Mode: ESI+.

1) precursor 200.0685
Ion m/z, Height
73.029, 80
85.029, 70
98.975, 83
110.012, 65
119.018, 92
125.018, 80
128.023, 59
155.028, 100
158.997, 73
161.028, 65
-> Tentative composition C7H15KNO3+. Another ion of the same compound would help confirm this. It comes off at 0.3 min.

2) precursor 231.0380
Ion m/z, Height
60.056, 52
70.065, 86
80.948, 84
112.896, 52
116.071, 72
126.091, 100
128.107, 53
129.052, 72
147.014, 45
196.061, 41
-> No formula scored well. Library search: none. It comes off at 0.3 min.

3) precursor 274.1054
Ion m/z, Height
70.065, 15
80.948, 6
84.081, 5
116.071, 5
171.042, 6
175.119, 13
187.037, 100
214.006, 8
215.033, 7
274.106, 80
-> Tentative composition C13H17NNaO4+. It comes off at 0.3 min.
Peak assignments: m/z 70.065 C4H8N+ | m/z 84.081 C5H10N+ | m/z 116.071 C5H10NO2+ | m/z 171.042 C9H8NaO2+ | m/z 187.037 C9H8NaO3+ | m/z 215.033 C10H8NaO4+ | m/z 274.106 C13H17NNaO4+ (precursor)

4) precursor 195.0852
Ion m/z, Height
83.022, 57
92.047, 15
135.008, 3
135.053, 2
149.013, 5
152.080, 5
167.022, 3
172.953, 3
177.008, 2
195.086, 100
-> Ion C6H12N4NaO2+, likely [M+Na]+ of C6H12N4O2; structure open. It comes off at 0.3 min.
Peak assignments: m/z 92.047 C4H7NNa+ | m/z 135.053 C5H8N2NaO+ | m/z 152.080 C5H11N3NaO+ | m/z 195.086 C6H12N4NaO2+ (precursor)

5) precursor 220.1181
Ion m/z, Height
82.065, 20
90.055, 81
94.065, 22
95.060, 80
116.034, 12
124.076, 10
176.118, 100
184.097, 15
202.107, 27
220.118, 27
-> pantothenic acid, CC(C)(CO)C(O)C(=O)NCCC(=O)O; C9H17NO5, [M+H]+. No standard was run. It comes off at 0.5 min.
Peak assignments: m/z 82.065 C5H8N+ | m/z 90.055 C3H8NO2+ | m/z 94.065 C6H8N+ | m/z 116.034 C4H6NO3+ from *C(=O)NCCC(=O)O | m/z 124.076 C7H10NO+ | m/z 184.097 C9H14NO3+ | m/z 202.107 C9H16NO4+ | m/z 220.118 C9H18NO5+ (precursor)
Chance of each structure for C9H17NO5 [M+H]+: pantothenic acid, CC(C)(CO)C(O)C(=O)NCCC(=O)O: 0.90 | other: 0.10

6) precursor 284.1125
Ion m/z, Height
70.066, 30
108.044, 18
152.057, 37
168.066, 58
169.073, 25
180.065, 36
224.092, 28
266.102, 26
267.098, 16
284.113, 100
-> Ion C13H18NO6+, likely [M+H]+ of C13H17NO6; structure open. It comes off at 0.5 min.
Peak assignments: m/z 70.066 C4H8N+ | m/z 108.044 C6H6NO+ | m/z 168.066 C8H10NO3+ | m/z 169.073 C8H11NO3+• | m/z 180.065 C9H10NO3+ | m/z 224.092 C11H14NO4+ | m/z 266.102 C13H16NO5+ | m/z 284.113 C13H18NO6+ (precursor)

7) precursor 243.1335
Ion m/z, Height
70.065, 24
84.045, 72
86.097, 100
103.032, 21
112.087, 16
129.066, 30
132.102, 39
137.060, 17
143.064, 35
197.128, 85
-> Ion C11H19N2O4+, likely [M+H]+ of C11H18N2O4; structure open. It comes off at 0.5 min.
Peak assignments: m/z 70.065 C4H8N+ | m/z 84.045 C4H6NO+ | m/z 86.097 C5H12N+ | m/z 129.066 C5H9N2O2+ | m/z 132.102 C6H14NO2+ | m/z 137.060 C8H9O2+ | m/z 197.128 C10H17N2O2+
Chance of each structure for C11H18N2O4 [M+H]+: 3-(5-butan-2-yl-3,6-dioxopiperazin-2-yl)propanoic acid, CCC(C)C1NC(=O)C(CCC(=O)O)NC1=O: 0.07 | PyroglutamylIsoleucine, CCC(C)C(NC(=O)C1CCC(=O)N1)C(=O)O: 0.06 | other: 0.87

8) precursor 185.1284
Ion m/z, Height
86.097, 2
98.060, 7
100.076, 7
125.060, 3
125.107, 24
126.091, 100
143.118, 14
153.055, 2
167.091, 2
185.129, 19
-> [M+H]+ of C9H16N2O2, probably N-[3-(2-oxopyrrolidin-1-yl)propyl]acetamide, CC(=O)NCCCN1CCCC1=O. Likely class: Pyrrolidines. It comes off at 0.6 min.
Peak assignments: m/z 98.060 C5H8NO+ | m/z 100.076 C5H10NO+ | m/z 125.107 C7H13N2+ | m/z 126.091 C7H12NO+ from *CCCN1CCCC1=O | m/z 143.118 C7H15N2O+ | m/z 185.129 C9H17N2O2+ (precursor)
Chance of each structure for C9H16N2O2 [M+H]+: N-[3-(2-oxopyrrolidin-1-yl)propyl]acetamide, CC(=O)NCCCN1CCCC1=O: 0.75 | other: 0.25

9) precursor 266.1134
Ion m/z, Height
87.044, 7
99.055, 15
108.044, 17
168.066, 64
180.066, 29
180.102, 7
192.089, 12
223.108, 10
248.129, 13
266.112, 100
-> Mass differences fit HNCO to 223.108. Fragments with one fitting formula: 168.066 C8H10NO3+, 108.044 C6H6NO+, 99.055 C4H7N2O+, 87.044 C4H7O2+. No formula scored well. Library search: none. It comes off at 0.6 min.

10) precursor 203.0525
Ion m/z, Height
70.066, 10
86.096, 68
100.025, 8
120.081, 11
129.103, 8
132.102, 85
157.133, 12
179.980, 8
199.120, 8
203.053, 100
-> No formula scored well. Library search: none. It comes off at 0.6 min.

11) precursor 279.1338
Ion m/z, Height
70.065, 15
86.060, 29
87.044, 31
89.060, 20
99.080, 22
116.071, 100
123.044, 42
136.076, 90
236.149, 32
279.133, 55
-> [M+H]+ of C14H18N2O4; probably tyrosyl-proline, NC(Cc1ccc(O)cc1)C(=O)N1CCCC1C(=O)O or a near isomer. It comes off at 0.7 min.
Peak assignments: m/z 70.065 C4H8N+ | m/z 86.060 C4H8NO+ | m/z 87.044 C4H7O2+ | m/z 99.080 C6H11O+ | m/z 116.071 C5H10NO2+ | m/z 123.044 C7H7O2+ | m/z 136.076 C8H10NO+ | m/z 279.133 C14H19N2O4+ (precursor)
Chance of each structure for C14H18N2O4 [M+H]+: tyrosyl-proline, NC(Cc1ccc(O)cc1)C(=O)N1CCCC1C(=O)O: 0.31 | other: 0.69

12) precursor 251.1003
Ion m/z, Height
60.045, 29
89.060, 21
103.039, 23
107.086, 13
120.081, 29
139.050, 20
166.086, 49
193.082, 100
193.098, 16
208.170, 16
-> Ion formula C10H16N2NaO4+; adduct and structure open. Likely class: Carboxylic acids and derivatives. Another ion of the same compound would help confirm this. It comes off at 0.8 min.
Peak assignments: m/z 60.045 C2H6NO+ | m/z 89.060 C4H9O2+ | m/z 103.039 C4H7O3+ | m/z 107.086 C8H11+ | m/z 120.081 C8H10N+ | m/z 139.050 C6H7N2O2+ | m/z 166.086 C9H12NO2+ | m/z 193.098 C10H13N2O2+

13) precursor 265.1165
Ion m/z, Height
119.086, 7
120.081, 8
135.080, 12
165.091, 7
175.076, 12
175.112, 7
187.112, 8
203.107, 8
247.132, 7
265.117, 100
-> Fragments with one fitting formula: 135.080 C9H11O+, 120.081 C8H10N+, 119.086 C9H11+. Possible markers: 120.081 (phenylalanine immonium). No formula scored well. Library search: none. It comes off at 1.3 min.

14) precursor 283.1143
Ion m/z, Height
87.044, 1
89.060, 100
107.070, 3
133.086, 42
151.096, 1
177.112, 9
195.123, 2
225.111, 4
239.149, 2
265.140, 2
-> Tentative composition C12H20NaO6+. It comes off at 1.5 min.
Peak assignments: m/z 89.060 C4H9O2+ | m/z 133.086 C6H13O3+ | m/z 177.112 C8H17O4+

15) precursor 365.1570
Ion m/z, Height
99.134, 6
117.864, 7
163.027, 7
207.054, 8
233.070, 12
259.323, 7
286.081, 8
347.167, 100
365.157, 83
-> Ion formula C14H30KO8+; adduct and structure open. Another ion of the same compound would help confirm this. Much of the strong signal is not assigned to this ion. It comes off at 2.0 min.

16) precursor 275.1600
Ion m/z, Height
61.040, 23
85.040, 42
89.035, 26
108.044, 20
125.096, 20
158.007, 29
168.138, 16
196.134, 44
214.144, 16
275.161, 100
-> Tentative composition C12H23N2O5+. It comes off at 2.3 min.
Peak assignments: m/z 85.040 C3H5N2O+ | m/z 89.035 C2H5N2O2+ | m/z 108.044 C6H6NO+ | m/z 125.096 C8H13O+ | m/z 168.138 C10H18NO+ | m/z 196.134 C11H18NO2+ | m/z 214.144 C11H20NO3+ | m/z 275.161 C12H23N2O5+ (precursor)

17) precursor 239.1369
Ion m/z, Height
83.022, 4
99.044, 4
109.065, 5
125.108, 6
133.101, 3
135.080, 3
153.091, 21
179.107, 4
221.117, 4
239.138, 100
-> Ion C10H20N2NaO3+, likely [M+Na]+ of C10H20N2O3; structure open. Another ion of the same compound would help confirm this. It comes off at 2.6 min.
Peak assignments: m/z 99.044 C5H7O2+ | m/z 109.065 C7H9O+ | m/z 125.108 C7H13N2+ | m/z 135.080 C9H11O+ | m/z 153.091 C9H13O2+ | m/z 239.138 C10H20N2NaO3+ (precursor)

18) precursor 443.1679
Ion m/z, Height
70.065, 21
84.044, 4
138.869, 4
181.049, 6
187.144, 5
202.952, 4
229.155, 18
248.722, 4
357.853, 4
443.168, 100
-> Fragments with one fitting formula: 84.044 C4H6NO+, 70.065 C4H8N+. Possible markers: 84.044 (glutamate or glutamine fragment), 70.065 (proline immonium). No formula scored well. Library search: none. It comes off at 2.7 min.

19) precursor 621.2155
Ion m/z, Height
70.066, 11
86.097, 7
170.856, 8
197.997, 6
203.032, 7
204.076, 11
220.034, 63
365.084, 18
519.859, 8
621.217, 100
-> Fragments with one fitting formula: 86.097 C5H12N+, 70.066 C4H8N+. Possible markers: 70.066 (proline immonium). No formula scored well. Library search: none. It comes off at 2.9 min.

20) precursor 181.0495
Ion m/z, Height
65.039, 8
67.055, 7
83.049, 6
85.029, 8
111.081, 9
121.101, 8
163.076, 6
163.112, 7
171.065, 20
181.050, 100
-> [M+H-H2O]+ of C9H10O5; best candidate, uncertain: Syringic acid, COc1cc(C(=O)O)cc(OC)c1O. It comes off at 3.1 min.
Peak assignments: m/z 65.039 C5H5+ | m/z 67.055 C5H7+ | m/z 83.049 C5H7O+ | m/z 85.029 C4H5O2+ | m/z 181.050 C9H9O4+ (precursor)
Chance of each structure for C9H10O5 [M+H-H2O]+: Syringic acid, COc1cc(C(=O)O)cc(OC)c1O: 0.55 | 3-Hydroxy-4,5-dimethoxybenzoic acid, COc1cc(C(=O)O)cc(O)c1OC: 0.05 | other: 0.40

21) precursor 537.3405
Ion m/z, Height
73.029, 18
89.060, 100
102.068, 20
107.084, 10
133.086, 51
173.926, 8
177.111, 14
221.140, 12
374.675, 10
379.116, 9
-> Fragments with one fitting formula: 133.086 C6H13O3+, 89.060 C4H9O2+, 73.029 C3H5O2+. Possible markers: 133.086 (polyethylene glycol unit), 89.060 (polyethylene glycol unit). No formula scored well. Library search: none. It comes off at 3.5 min.

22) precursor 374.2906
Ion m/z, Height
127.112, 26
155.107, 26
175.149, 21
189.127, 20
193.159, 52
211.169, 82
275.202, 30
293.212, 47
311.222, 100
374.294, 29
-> Tentative formulas, best first: C20H40NO5+ 0.88. Assuming C20H40NO5+: fragment formulas: 311.222 C18H31O4+, 293.212 C18H29O3+, 211.169 C13H23O2+, 193.159 C13H21O+, 189.127 C13H17O+, 175.149 C13H19+, 155.107 C9H15O2+, 127.112 C8H15O+. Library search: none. It comes off at 3.5 min.

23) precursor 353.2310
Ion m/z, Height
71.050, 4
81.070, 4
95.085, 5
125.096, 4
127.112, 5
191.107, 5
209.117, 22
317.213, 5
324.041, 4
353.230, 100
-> Fragments with one fitting formula: 127.112 C8H15O+, 125.096 C8H13O+, 95.085 C7H11+, 81.070 C6H9+, 71.050 C4H7O+. No formula scored well. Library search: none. It comes off at 3.7 min.

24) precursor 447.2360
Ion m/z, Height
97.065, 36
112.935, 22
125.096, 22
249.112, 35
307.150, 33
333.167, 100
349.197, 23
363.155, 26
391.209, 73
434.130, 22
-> Tentative composition C23H36NaO7+. It comes off at 3.9 min.
Peak assignments: m/z 97.065 C6H9O+ | m/z 125.096 C8H13O+ | m/z 249.112 C14H17O4+ | m/z 333.167 C17H26NaO5+ | m/z 391.209 C20H32NaO6+

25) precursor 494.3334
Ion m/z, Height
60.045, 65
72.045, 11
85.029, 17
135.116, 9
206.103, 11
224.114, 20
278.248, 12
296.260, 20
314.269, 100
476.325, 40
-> Ion C24H48NO9+, likely [M+H]+ of C24H47NO9; structure open. It comes off at 3.9 min.
Peak assignments: m/z 60.045 C2H6NO+ | m/z 72.045 C3H6NO+ | m/z 85.029 C4H5O2+ | m/z 135.116 C10H15+ | m/z 206.103 C8H16NO5+ | m/z 224.114 C8H18NO6+ | m/z 314.269 C18H36NO3+

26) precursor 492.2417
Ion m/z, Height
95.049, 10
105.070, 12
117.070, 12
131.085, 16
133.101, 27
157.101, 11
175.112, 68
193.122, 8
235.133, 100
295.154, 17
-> Ion C22H38NO11+, likely [M+NH4]+ of C22H34O11; structure open. It comes off at 4.0 min.
Peak assignments: m/z 95.049 C6H7O+ | m/z 105.070 C8H9+ | m/z 117.070 C9H9+ | m/z 131.085 C10H11+ | m/z 133.101 C10H13+ | m/z 157.101 C12H13+ | m/z 175.112 C12H15O+ | m/z 193.122 C12H17O2+ | m/z 235.133 C14H19O3+ | m/z 295.154 C16H23O5+

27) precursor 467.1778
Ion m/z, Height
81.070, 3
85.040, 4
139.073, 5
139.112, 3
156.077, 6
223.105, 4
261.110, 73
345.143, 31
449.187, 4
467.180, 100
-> Fragments with one fitting formula: 156.077 C6H10N3O2+, 85.040 C3H5N2O+. No formula scored well. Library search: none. It comes off at 4.5 min.

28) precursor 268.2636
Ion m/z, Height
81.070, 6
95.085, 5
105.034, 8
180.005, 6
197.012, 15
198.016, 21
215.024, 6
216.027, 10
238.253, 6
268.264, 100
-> Tentative composition C17H34NO+. The call may need more than this one scan. It comes off at 4.8 min.

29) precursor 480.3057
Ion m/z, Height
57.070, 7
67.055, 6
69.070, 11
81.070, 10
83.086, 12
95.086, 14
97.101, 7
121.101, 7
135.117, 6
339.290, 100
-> Tentative composition C23H43N3NaO6+. Another ion of the same compound would help confirm this. It comes off at 5.3 min.
Peak assignments: m/z 57.070 C4H9+ | m/z 67.055 C5H7+ | m/z 69.070 C5H9+ | m/z 81.070 C6H9+ | m/z 83.086 C6H11+ | m/z 95.086 C7H11+ | m/z 97.101 C7H13+ | m/z 121.101 C9H13+ | m/z 135.117 C10H15+ | m/z 339.290 C21H39O3+

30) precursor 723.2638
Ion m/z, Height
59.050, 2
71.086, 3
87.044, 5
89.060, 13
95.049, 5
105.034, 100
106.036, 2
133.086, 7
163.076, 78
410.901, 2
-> Tentative formulas, best first: C38H43O14+ 0.58. The first would be C38H42O14 as [M+H]+. Assuming C38H43O14+: assigned ions: 163.076 C10H11O2+, 133.086 C6H13O3+, 105.034 C7H5O+, 95.049 C6H7O+, 89.060 C4H9O2+, 87.044 C4H7O2+. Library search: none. It comes off at 5.4 min.

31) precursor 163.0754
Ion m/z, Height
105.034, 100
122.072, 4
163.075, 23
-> Ion C10H11O2+, likely [M+H]+ of C10H10O2; structure open. This scan alone may not settle the call. It comes off at 7.6 min.
Peak assignments: m/z 105.034 C7H5O+ | m/z 163.075 C10H11O2+ (precursor)
Chance of each structure for C10H10O2 [M+H]+: Benzoylacetone, CC(=O)CC(=O)c1ccccc1: 0.29 | Allyl benzoate, C=CCOC(=O)c1ccccc1: 0.19 | 1-(7-methoxycyclohepta-1,3,4,6-tetraen-1-yl)ethanone, COC1=CC=C=CC=C1C(C)=O: 0.09 | other: 0.43

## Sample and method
Species: Homo sapiens
Instrument: Q Exactive
Study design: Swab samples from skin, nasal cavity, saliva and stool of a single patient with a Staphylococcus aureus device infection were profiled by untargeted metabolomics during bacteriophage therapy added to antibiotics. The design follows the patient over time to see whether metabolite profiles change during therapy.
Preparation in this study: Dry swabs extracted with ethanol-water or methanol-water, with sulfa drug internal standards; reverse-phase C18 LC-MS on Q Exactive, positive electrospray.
Material: skin swab
Time: day 34
Clinical group: Staphylococcus aureus device infection
Method: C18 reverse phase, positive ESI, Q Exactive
Extract: ethanol-water (1:1)
Treatment: bacteriophage therapy with antibiotics
Data set: Bacteriophage
